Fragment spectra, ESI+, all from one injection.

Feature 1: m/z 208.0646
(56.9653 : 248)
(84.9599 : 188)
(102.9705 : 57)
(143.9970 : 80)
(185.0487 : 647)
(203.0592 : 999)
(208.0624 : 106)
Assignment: Probably not a sample metabolite as such: calcium adduct ion, CaC9H14NO2+. It comes off at 277 s.

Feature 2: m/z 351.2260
(84.0446 : 44) C4H6NO+
(129.0659 : 40) C5H9N2O2+
(130.0500 : 140) C5H8NO3+
(147.0767 : 34) C5H11N2O3+
(151.0481 : 118) C5H8N2NaO2+
(152.0320 : 130) C5H7NNaO3+
(169.0585 : 148) C5H10N2NaO3+
(205.1590 : 46) C14H21O+
(334.1993 : 75) C17H29NNaO4+
(351.2259 : 999) C17H32N2NaO4+ precursor
Assignment: Tentatively 5-amino-2-(dodecanoylamino)-5-oxopentanoic acid, CCCCCCCCCCCC(=O)NC(CCC(N)=O)C(=O)O or a related isomer (C17H32N2O4, [M+Na]+). Likely class: Carboxylic acids and derivatives. It comes off at 317 s.
Candidates for C17H32N2O4 [M+Na]+, with the chance of each: 5-amino-2-(dodecanoylamino)-5-oxopentanoic acid, CCCCCCCCCCCC(=O)NC(CCC(N)=O)C(=O)O (54%) | not listed (46%)

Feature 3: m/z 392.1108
(70.0657 : 45) C4H8N+
(149.0232 : 125) C8H5O3+
(150.0268 : 60)
(243.0869 : 338) C11H15O6+
(348.1210 : 999) C19H19NNaO4+
(392.1115 : 513) C20H19NNaO6+ precursor
Assignment: Likely formula C20H19NO6 ([M+Na]+, ion C20H19NNaO6+). This ion alone may not settle the call. It comes off at 237 s.

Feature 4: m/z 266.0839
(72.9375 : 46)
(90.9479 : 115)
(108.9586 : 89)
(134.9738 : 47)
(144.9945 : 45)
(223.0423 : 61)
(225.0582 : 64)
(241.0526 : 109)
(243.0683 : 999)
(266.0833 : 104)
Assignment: Probably not a sample metabolite as such: iron adduct ion, FeC12H20NO2+. It comes off at 324 s.

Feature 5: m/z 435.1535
(70.0654 : 56) C4H8N+
(120.0811 : 92) C8H10N+
(141.0157 : 66) C4H6NaO4+
(142.0625 : 102) C8H9NNa+
(166.0866 : 52) C9H12NO2+
(188.0685 : 302) C9H11NNaO2+
(270.0741 : 101) C13H13NNaO4+
(288.0846 : 876) C13H15NNaO5+
(335.1374 : 391) C18H20N2NaO3+
(435.1527 : 999) C22H24N2NaO6+ precursor
Assignment: Tentatively O=C(O)CCC(=O)NC(Cc1ccccc1)C(=O)NC(Cc1ccccc1)C(=O)O or a related isomer (C22H24N2O6, [M+Na]+). Likely class: Carboxylic acids and derivatives. This ion alone may not settle the call. It comes off at 234 s.

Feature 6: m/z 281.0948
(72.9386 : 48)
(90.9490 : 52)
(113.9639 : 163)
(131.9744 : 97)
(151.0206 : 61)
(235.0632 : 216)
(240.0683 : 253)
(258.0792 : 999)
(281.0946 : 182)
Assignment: Probably not a sample metabolite as such: iron adduct ion, FeC12H21N2O2+. It comes off at 293 s.

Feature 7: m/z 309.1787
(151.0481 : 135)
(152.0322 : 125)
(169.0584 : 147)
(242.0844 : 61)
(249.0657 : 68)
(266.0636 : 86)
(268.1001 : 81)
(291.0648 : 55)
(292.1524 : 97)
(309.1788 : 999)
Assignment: Likely formula C14H26N2O4 ([M+Na]+, ion C14H26N2NaO4+). It comes off at 249 s.

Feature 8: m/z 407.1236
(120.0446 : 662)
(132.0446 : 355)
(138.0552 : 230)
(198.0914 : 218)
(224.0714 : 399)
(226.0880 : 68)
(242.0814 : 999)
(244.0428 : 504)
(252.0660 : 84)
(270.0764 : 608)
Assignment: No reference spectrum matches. Tentative formulas, best first: C14H23N4O8S+ (score 0.31, explains 94%). Low-mass fragments fit 138.0552 C7H8NO2+. It comes off at 294 s.

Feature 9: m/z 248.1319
(56.0500 : 211) C3H6N+
(71.0859 : 200) C5H11+
(99.0806 : 150) C6H11O+
(102.0551 : 78) C4H8NO2+
(104.0530 : 853) C4H10NS+
(120.0809 : 398) C8H10N+
(133.0320 : 388) C5H9O2S+
(150.0586 : 999) C5H12NO2S+
(154.1229 : 72) C9H16NO+
(200.1284 : 226) C10H18NO3+
Assignment: [M+H]+ of C11H21NO3S; best candidate, uncertain: Met-C6:0, CCCCCC(=O)NC(CCSC)C(=O)O. Likely class: Carboxylic acids and derivatives. It comes off at 233 s.
Candidates for C11H21NO3S [M+H]+, with the chance of each: Met-C6:0, CCCCCC(=O)NC(CCSC)C(=O)O (56%) | not listed (44%)

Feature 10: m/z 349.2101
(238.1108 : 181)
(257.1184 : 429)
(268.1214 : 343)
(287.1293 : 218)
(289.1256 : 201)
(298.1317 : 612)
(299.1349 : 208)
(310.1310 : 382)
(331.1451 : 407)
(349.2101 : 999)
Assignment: Ion formula C17H30N2NaO4+; adduct and structure open. A better scan would help confirm this. Some main peaks are unassigned, so the spectrum may be mixed. It comes off at 293 s.

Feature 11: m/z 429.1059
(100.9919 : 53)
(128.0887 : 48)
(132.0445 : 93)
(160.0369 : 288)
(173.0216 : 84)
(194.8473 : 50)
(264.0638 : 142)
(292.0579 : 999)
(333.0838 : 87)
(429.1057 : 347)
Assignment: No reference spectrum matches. Tentative formulas, best first: C22H18N2NaO6+ (score 0.32, explains 81%); C18H22ClN2O8+ (score 0.10, explains 81%). It comes off at 287 s.

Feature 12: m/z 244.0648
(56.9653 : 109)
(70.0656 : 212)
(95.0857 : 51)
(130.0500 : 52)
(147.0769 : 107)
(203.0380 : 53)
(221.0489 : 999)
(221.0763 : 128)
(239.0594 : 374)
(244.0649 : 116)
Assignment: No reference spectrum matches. No confident formula. Low-mass fragments fit 130.0500 C5H8NO3+, 95.0857 C7H11+, 70.0656 C4H8N+. It comes off at 252 s.

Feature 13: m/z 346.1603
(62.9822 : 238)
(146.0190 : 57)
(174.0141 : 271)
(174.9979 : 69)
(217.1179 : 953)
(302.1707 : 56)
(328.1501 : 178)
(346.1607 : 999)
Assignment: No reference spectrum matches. Tentative formulas, best first: C14H24N3O7+ (score 0.27, explains 55%); C16H29NO3PS+ (score 0.11, explains 75%). Neutral losses: H2O to 328.1501, C5H7NO3 to 217.1179. It comes off at 291 s.

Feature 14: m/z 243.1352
(120.0558 : 79) C6H6N3+
(161.0824 : 705) C8H9N4+
(179.0929 : 297)
(187.0990 : 45) C10H11N4+
(202.1090 : 933) C10H12N5+
(216.1239 : 50) C11H14N5+
(220.1196 : 999)
(226.1099 : 46) C12H12N5+
(243.1364 : 430) C12H15N6+ precursor
Assignment: Ion formula C12H15N6+; adduct and structure open. This ion alone may not settle the call. It comes off at 629 s.

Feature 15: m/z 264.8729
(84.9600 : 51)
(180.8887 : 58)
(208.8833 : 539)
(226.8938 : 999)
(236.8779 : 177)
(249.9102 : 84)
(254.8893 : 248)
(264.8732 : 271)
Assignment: Likely inorganic or metal-containing ion. It comes off at 720 s.

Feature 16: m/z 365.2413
(165.1001 : 208) C7H14N2NaO+
(166.0840 : 175) C7H13NNaO2+
(170.0428 : 11) C5H9NNaO4+
(211.1057 : 124) C8H16N2NaO3+
(301.1320 : 19)
(319.1400 : 30)
(324.1786 : 238)
(365.2415 : 999) C18H34N2NaO4+ precursor
Assignment: Likely formula C18H34N2O4 ([M+Na]+, ion C18H34N2NaO4+). Likely class: Carboxylic acids and derivatives. It comes off at 292 s.
Candidates for C18H34N2O4 [M+Na]+, with the chance of each: CCCCCCCCCC(=O)NC(CCCCNC(C)=O)C(=O)O (in silico) (23%) | not listed (77%)

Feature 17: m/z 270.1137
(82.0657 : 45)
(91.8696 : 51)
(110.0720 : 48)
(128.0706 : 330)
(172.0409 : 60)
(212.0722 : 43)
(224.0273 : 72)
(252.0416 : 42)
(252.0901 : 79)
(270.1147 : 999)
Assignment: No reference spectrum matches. No confident formula. Low-mass fragments fit 82.0657 C5H8N+. It comes off at 235 s.

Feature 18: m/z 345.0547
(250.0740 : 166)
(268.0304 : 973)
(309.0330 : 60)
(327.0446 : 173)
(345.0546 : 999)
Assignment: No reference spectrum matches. Tentative formulas, best first: C16H13N2O5S+ (score 0.46, explains 74%). Neutral losses: H2O to 327.0446. It comes off at 235 s.

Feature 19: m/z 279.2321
(67.0547 : 255) C5H7+
(71.0859 : 999) C5H11+
(81.0701 : 464) C6H9+
(95.0856 : 391) C7H11+
(99.0805 : 873) C6H11O+
(147.1169 : 779) C11H15+
(149.0236 : 477)
(165.1277 : 345) C11H17O+
(243.2111 : 204) C18H27+
(279.2322 : 609) C18H31O2+ precursor
Assignment: Ion formula C18H31O2+; adduct and structure open. Likely class: Fatty Acyls. It comes off at 401 s.

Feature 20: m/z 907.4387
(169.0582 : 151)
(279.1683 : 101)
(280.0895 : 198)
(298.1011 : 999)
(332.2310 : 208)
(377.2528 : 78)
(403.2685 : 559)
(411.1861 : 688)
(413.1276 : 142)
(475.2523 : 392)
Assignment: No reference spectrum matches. No confident formula. It comes off at 240 s.

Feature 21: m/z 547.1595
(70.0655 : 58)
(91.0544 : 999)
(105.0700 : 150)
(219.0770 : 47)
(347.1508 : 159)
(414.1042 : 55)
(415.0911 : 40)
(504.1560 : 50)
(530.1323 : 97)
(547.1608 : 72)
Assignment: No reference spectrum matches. No confident formula. Low-mass fragments fit 105.0700 C8H9+, 91.0544 C7H7+, 70.0655 C4H8N+. It comes off at 235 s.

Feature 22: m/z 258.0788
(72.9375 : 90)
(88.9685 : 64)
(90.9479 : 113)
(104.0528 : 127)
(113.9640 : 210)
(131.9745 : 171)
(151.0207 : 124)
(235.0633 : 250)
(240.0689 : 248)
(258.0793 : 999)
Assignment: Probably not a sample metabolite as such: iron adduct ion, FeC10H20NO3+. It comes off at 295 s.

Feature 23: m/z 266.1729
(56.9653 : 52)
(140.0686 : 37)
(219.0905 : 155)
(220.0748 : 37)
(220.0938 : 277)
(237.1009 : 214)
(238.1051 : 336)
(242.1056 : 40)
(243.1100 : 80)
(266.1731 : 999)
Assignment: Ion formula C13H25NNaO3+; adduct and structure open. This ion alone may not settle the call. It comes off at 297 s.

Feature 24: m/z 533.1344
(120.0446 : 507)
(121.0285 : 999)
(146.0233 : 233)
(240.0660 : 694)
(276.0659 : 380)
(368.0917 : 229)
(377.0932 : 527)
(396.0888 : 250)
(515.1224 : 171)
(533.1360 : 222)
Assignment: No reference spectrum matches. Tentative formulas, best first: C31H21N2O7+ (score 0.27, explains 90%); C23H25N4O9S+ (score 0.14, explains 95%). It comes off at 283 s.

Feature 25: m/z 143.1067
(55.0184 : 107) C3H3O+
(73.0288 : 999) C3H5O2+
(79.0182 : 171)
(88.0233 : 140)
(120.0237 : 125)
(143.1068 : 47) C8H15O2+ precursor
Assignment: Likely formula C8H14O2 ([M+H]+, ion C8H15O2+). It comes off at 280 s.

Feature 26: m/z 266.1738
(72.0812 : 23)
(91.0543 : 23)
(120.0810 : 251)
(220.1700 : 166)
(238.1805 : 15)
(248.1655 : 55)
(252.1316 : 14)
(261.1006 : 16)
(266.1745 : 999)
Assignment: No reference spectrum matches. No confident formula. Low-mass fragments fit 120.0810 C8H10N+, 91.0543 C7H7+, 72.0812 C4H10N+. It comes off at 260 s.

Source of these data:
Study organism: Bacteria
MS platform: Q Exactive
Strain: JB182
Study: Cheese culture extracts 20190516
